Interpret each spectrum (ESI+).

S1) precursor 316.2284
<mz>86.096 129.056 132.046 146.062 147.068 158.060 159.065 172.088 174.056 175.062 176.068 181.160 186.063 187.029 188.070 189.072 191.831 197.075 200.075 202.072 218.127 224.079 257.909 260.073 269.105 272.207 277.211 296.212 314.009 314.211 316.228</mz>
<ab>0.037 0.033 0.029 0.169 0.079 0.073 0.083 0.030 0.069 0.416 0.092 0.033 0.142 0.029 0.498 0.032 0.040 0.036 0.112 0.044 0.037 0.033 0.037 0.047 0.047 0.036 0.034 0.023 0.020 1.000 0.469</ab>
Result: Best ion formula, uncertain: C20H30NO2+. This scan alone may not settle the call. Retention 329 s.

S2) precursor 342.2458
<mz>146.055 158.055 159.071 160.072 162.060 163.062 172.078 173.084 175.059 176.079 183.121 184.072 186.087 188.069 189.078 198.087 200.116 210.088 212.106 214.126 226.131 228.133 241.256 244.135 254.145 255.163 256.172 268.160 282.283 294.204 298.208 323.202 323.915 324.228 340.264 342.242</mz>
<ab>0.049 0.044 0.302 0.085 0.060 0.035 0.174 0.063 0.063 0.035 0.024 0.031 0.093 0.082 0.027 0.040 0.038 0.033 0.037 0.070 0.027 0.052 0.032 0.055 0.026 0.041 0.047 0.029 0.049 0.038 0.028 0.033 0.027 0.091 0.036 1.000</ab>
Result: Best ion formula, uncertain: C22H32NO2+. This scan alone may not settle the call. Retention 330 s.

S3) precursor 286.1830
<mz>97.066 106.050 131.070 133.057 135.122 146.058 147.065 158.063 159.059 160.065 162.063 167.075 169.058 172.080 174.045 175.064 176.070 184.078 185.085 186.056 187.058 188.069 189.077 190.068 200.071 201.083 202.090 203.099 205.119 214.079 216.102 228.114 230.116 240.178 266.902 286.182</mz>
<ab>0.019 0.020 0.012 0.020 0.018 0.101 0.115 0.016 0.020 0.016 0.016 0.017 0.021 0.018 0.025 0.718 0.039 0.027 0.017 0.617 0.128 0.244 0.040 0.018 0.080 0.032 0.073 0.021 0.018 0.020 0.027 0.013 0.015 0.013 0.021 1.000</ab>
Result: Probably not a sample metabolite as such: calcium adduct ion, CaC15H29NNa+. Estimated probability 0.79. Retention 332 s.

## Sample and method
Organism: Pseudomonas aeruginosa
Mass spectrometer: microTOF LC
Genotype: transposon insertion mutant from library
Extract: ethyl acetate/methanol
Strain: PA14
Study: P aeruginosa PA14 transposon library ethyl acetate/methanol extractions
